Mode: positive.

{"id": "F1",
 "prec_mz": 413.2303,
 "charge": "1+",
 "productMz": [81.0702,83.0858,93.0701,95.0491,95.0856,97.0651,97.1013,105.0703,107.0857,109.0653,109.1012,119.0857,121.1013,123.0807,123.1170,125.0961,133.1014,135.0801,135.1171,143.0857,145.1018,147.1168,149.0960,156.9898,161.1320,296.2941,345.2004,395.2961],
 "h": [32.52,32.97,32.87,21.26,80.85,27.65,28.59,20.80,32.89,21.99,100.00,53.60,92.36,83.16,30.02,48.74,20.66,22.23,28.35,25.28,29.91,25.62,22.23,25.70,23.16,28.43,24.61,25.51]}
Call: Fragments with one fitting formula: 161.1320 C12H17+, 149.0960 C10H13O+, 147.1168 C11H15+, 145.1018 C11H13+, 143.0857 C11H11+, 135.1171 C10H15+, 133.1014 C10H13+, 125.0961 C8H13O+, 123.1170 C9H15+, 123.0807 C8H11O+, 121.1013 C9H13+, 119.0857 C9H11+, 109.1012 C8H13+, 109.0653 C7H9O+, 107.0857 C8H11+, 105.0703 C8H9+, 97.1013 C7H13+, 97.0651 C6H9O+, 95.0856 C7H11+, 95.0491 C6H7O+, 93.0701 C7H9+, 83.0858 C6H11+, 81.0702 C6H9+. Candidate ion formulas, none certain: C18H38O8P+ (score 0.20, explains 92%). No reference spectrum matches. Elutes at 10.4 min.

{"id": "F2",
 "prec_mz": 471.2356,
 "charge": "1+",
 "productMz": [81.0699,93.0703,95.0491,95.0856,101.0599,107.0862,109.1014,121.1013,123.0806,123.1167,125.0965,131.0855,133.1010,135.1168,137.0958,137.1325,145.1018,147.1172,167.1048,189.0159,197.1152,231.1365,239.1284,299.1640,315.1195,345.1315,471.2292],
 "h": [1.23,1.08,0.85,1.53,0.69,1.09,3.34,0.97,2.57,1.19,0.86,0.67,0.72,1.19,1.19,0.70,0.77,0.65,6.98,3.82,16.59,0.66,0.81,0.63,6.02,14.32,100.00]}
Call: Fragments with one fitting formula: 135.1168 C10H15+, 125.0965 C8H13O+, 123.1167 C9H15+, 123.0806 C8H11O+, 121.1013 C9H13+, 109.1014 C8H13+, 107.0862 C8H11+, 95.0856 C7H11+, 95.0491 C6H7O+, 93.0703 C7H9+, 81.0699 C6H9+. Candidate ion formulas, none certain: C25H36NaO7+ (score 0.29, explains 100%). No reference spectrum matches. Elutes at 10.5 min.

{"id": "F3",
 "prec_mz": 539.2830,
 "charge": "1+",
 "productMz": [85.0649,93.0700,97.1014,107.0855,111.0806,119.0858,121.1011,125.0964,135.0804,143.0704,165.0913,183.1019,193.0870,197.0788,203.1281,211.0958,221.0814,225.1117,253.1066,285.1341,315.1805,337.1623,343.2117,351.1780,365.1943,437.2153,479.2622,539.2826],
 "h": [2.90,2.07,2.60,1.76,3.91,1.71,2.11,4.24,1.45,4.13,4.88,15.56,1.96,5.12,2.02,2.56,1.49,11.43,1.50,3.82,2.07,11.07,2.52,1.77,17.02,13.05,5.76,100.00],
 "ion": ["C5H9O+","C7H9+","C7H13+","C8H11+","C7H11O+","C9H11+","C9H13+","C8H13O+","C9H11O+","C7H11O3+","C10H13O2+","C10H15O3+","C11H13O3+","C8H14NaO4+","C10H19O4+","C11H15O4+","C12H13O4+","C12H17O4+","C13H17O5+","C14H21O6+","C16H27O6+","C16H26NaO6+","C18H31O6+","C17H28NaO6+","C18H30NaO6+","C21H34NaO8+","C24H40NaO8+ (C2H4O2 lost)","C26H44NaO10+ (precursor)"]}
Call: Ion C26H44NaO10+, likely [M+Na]+ of C26H44O10; structure open. This scan alone may not settle the call. Elutes at 10.6 min.

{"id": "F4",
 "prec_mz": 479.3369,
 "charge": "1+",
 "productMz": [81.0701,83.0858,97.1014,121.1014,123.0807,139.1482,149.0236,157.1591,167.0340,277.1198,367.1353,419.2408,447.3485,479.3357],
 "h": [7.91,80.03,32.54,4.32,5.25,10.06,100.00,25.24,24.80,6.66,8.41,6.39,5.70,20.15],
 "ion": ["C6H9+","C6H11+","C7H13+","C9H13+","C8H11O+","C10H19+","C8H5O3+","C10H21O+","C8H7O4+","","","","","C28H47O6+ (precursor)"]}
Call: Ion C28H47O6+, likely [M+H]+ of C28H46O6; structure open. Likely class: Benzene and substituted derivatives. Elutes at 10.6 min.
Possible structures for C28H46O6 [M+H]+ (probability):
  bis(10-hydroxydecyl) benzene-1,2-dicarboxylate, O=C(OCCCCCCCCCCO)c1ccccc1C(=O)OCCCCCCCCCCO (0.11)
  bis(10-hydroxydecyl) benzene-1,4-dicarboxylate, O=C(OCCCCCCCCCCO)c1ccc(C(=O)OCCCCCCCCCCO)cc1 (0.04)
  none of these (0.85)

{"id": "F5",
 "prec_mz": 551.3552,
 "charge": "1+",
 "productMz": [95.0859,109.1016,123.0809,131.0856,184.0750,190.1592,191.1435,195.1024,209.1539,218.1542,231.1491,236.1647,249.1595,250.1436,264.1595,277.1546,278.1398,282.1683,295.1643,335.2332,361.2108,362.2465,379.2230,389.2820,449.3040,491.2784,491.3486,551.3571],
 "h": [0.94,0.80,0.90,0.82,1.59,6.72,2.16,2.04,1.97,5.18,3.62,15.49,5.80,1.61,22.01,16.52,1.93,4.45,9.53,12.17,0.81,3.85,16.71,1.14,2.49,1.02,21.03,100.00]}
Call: Ion formula C29H52NaO8+; adduct and structure open. This ion alone may not settle the call. Elutes at 10.7 min.

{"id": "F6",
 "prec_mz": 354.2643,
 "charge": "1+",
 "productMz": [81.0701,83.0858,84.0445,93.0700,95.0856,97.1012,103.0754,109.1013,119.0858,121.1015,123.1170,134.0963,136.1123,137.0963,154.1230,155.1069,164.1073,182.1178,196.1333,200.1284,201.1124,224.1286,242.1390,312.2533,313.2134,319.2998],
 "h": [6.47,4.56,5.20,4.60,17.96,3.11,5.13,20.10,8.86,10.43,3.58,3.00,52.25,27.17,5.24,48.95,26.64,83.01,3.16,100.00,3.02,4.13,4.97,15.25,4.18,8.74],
 "ion": ["C6H9+","C6H11+","C4H6NO+","C7H9+","C7H11+","","C5H11O2+","C8H13+","C9H11+","C9H13+","","","C9H14N+","C9H13O+","C9H16NO+","C9H15O2+","C10H14NO+","C10H16NO2+","","C10H18NO3+","","C12H18NO3+","C12H20NO4+","C18H34NO3+ (C2H2O lost)","",""]}
Call: Ion C20H36NO4+, likely [M+H]+ of C20H35NO4; structure open. Elutes at 10.8 min.

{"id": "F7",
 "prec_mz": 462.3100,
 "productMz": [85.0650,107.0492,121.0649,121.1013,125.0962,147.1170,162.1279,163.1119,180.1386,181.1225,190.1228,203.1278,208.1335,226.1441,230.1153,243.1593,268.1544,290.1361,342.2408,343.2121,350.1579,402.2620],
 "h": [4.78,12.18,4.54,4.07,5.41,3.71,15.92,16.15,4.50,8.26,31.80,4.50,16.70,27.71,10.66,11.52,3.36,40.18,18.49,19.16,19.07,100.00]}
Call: Fragments with one fitting formula: 163.1119 C11H15O+, 162.1279 C11H16N+, 125.0962 C8H13O+, 107.0492 C7H7O+. No confident formula. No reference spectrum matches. Elutes at 10.8 min.

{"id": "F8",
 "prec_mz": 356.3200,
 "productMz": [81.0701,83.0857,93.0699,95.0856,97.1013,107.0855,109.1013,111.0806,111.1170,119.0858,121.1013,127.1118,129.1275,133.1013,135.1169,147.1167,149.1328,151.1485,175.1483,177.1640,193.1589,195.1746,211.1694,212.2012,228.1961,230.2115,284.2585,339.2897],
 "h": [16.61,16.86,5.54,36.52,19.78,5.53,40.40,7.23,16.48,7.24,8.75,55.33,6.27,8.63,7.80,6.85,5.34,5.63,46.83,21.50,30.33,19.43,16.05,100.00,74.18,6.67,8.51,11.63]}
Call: Fragments with one fitting formula: 151.1485 C11H19+, 149.1328 C11H17+, 147.1167 C11H15+, 135.1169 C10H15+, 133.1013 C10H13+, 129.1275 C8H17O+, 127.1118 C8H15O+, 121.1013 C9H13+, 119.0858 C9H11+, 111.1170 C8H15+, 111.0806 C7H11O+, 109.1013 C8H13+, 107.0855 C8H11+, 97.1013 C7H13+, 95.0856 C7H11+, 93.0699 C7H9+, 83.0857 C6H11+, 81.0701 C6H9+. No confident formula. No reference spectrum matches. Elutes at 11.0 min.

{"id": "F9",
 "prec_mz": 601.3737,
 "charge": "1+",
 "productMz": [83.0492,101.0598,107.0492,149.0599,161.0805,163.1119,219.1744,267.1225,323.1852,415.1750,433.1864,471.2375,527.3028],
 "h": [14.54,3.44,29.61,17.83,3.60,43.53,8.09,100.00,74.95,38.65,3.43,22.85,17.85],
 "ion": ["C5H7O+","","C7H7O+","C9H9O2+","","C11H15O+","C15H23O+","C14H19O5+","C18H27O5+","C23H27O7+","","C27H35O7+","C31H43O7+ (C4H10O lost)"]}
Call: Tentative composition C35H53O8+. Elutes at 11.0 min.
Possible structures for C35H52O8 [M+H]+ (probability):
  CC(C)(C)c1cc(CCC(=O)OCC(CO)(CO)COC(=O)CCc2cc(C(C)(C)C)c(O)c(C(C)(C)C)c2)ccc1O (in silico) (0.16)
  none of these (0.84)

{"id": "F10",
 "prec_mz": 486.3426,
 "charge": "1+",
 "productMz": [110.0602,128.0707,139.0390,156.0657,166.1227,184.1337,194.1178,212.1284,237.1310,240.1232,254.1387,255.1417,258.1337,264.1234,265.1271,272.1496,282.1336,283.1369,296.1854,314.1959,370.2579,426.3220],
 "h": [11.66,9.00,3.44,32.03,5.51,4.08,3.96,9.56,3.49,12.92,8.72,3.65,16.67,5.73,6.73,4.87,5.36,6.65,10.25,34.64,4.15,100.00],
 "ion": ["C6H8NO+","C6H10NO2+","","C7H10NO3+","C10H16NO+","C10H18NO2+","","C11H18NO3+","","C12H18NO4+","C13H20NO4+","","C12H20NO5+","C14H18NO4+","","C13H22NO5+","","","C16H26NO4+","C16H28NO5+","C20H36NO5+","C24H44NO5+ (C2H4O2 lost)"]}
Call: Ion C26H48NO7+, likely [M+H]+ of C26H47NO7; structure open. Likely class: Carboxylic acids and derivatives. Elutes at 11.0 min.

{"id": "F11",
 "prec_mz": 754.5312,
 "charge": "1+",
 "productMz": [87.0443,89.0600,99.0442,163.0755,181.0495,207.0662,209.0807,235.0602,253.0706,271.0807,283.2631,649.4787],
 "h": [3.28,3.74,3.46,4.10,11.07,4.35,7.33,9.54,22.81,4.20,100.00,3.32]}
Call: Candidate ion formulas, none certain: C38H76NO13+ (score 0.54, explains 80%). Under C38H76NO13+: fragment formulas: 283.2631 C18H35O2+, 271.0807 C12H15O7+, 253.0706 C12H13O6+, 235.0602 C12H11O5+, 209.0807 C11H13O4+, 207.0662 C11H11O4+, 181.0495 C9H9O4+, 163.0755 C10H11O2+. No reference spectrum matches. Elutes at 11.3 min.

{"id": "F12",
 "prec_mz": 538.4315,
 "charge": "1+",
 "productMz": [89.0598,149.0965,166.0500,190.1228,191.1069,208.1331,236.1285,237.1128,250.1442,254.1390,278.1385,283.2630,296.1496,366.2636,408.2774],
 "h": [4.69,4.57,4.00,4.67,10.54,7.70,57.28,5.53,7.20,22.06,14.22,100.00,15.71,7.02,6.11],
 "ion": ["","C10H13O+","C8H8NO3+","C12H16NO+","C12H15O2+","C12H18NO2+","C13H18NO3+","C13H17O4+","C14H20NO3+","C13H20NO4+","","C18H35O2+","","",""]}
Call: Tentative composition C28H60NO8+. Elutes at 11.5 min.

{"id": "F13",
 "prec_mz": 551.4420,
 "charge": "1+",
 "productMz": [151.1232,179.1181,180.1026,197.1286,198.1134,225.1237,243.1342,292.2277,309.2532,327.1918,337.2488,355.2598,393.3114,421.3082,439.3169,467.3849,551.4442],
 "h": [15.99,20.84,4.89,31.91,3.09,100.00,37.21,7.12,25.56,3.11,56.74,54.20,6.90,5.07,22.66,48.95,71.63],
 "ion": ["C9H15N2+","C10H15N2O+","C10H14NO2+","C10H17N2O2+","","C11H17N2O3+","C11H19N2O4+","C18H30NO2+","C18H33N2O2+","","C19H33N2O3+","C19H35N2O4+","C23H41N2O3+","C24H41N2O4+","C24H43N2O5+","C27H51N2O4+ (C5H8O lost)","C32H59N2O5+ (precursor)"]}
Call: Tentative composition C32H59N2O5+. Likely class: Carboxylic acids and derivatives. Elutes at 12.0 min.

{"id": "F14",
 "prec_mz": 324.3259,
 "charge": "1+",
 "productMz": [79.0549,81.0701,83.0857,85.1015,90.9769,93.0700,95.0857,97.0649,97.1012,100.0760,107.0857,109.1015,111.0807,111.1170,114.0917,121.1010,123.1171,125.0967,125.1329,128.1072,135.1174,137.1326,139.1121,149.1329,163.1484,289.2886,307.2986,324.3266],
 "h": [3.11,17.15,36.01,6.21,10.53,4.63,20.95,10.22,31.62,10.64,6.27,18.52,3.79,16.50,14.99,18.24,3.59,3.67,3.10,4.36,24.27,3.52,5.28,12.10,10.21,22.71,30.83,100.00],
 "ion": ["C6H7+","C6H9+","C6H11+","C6H13+","","C7H9+","C7H11+","C6H9O+","C7H13+","C5H10NO+","C8H11+","C8H13+","C7H11O+","C8H15+","C6H12NO+","C9H13+","C9H15+","C8H13O+","C9H17+","C7H14NO+","C10H15+","C10H17+","C9H15O+","C11H17+","C12H19+","C21H37+ (H2O + NH3 lost)","","C21H42NO+ (precursor)"]}
Call: Likely the lipid FA 21:1 amide (C21H41NO, [M+H]+). Elutes at 12.0 min.

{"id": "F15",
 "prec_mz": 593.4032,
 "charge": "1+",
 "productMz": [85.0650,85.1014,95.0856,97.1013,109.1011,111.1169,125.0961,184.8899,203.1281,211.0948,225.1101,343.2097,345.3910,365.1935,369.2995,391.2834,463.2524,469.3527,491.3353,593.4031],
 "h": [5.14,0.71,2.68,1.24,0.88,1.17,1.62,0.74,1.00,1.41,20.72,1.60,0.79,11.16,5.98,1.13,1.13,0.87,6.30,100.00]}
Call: Fragments with one fitting formula: 125.0961 C8H13O+, 111.1169 C8H15+, 97.1013 C7H13+, 95.0856 C7H11+, 85.0650 C5H9O+. Candidate ion formulas, none certain: C32H58NaO8+ (score 0.25, explains 91%). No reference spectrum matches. Elutes at 12.4 min.

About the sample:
Organism: Pseudo-nitzschia delicatissima
Acquired on: Q-Exactive
Sample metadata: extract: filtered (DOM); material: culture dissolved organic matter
Study: Pseudonitzschia Metabolomes
Tags: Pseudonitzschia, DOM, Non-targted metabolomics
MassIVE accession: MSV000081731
